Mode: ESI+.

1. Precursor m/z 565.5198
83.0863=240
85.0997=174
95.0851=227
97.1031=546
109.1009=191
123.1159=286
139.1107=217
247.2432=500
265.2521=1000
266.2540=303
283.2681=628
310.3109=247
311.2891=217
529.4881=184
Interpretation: Ion formula C36H69O4+; adduct and structure open. Some main peaks are unassigned, so the spectrum may be mixed. Retention time: 7.6 min.

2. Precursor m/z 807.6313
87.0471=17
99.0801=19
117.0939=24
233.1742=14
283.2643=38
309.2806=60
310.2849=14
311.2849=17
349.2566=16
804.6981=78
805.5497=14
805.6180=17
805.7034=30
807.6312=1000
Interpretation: Unknown. Retention time: 8.0 min.

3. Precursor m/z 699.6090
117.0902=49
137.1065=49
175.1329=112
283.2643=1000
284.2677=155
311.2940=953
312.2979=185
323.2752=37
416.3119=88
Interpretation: [M+H]+ of C42H82O7; a weak lead is CCCCCCCCCCCCCCCCCC(=O)OCCOCCOCCOCCOC(=O)CCCCCCCCCCCCCCC or something close to it. Retention time: 8.5 min.
Peaks: 117.0902 C6H13O2+ | 175.1329 C9H19O3+ | 283.2643 C18H35O2+ | 311.2940 C20H39O2+
Structure candidates for C42H82O7 [M+H]+, most likely first: CCCCCCCCCCCCCCCCCC(=O)OCCOCCOCCOCCOC(=O)CCCCCCCCCCCCCCC, p=0.62 | something else, p=0.38

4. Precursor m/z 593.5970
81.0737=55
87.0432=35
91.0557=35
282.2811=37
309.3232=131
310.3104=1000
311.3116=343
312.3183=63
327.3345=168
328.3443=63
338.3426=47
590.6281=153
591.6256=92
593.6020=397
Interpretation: Tentative composition C38H77N2O2+. This spectrum alone may not be enough to confirm it. Retention time: 8.6 min.
Peaks: 310.3104 C20H40NO+ | 327.3345 C20H43N2O+ | 338.3426 C22H44NO+ | 593.6020 C38H77N2O2+ precursor
Structure candidates for C38H76N2O2 [M+H]+, most likely first: CCCCCCCCCCCCCCCCCC(=O)NCCNC(=O)CCCCCCCCCCCCCCCCC, p=0.39 | something else, p=0.61

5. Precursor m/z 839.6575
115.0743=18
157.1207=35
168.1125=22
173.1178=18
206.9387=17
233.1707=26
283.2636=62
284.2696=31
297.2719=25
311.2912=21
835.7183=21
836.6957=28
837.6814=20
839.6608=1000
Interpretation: Not annotated. Retention time: 8.8 min.

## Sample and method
MS platform: maXis
Run type: blank
Title: AMG 500 09202016
MassIVE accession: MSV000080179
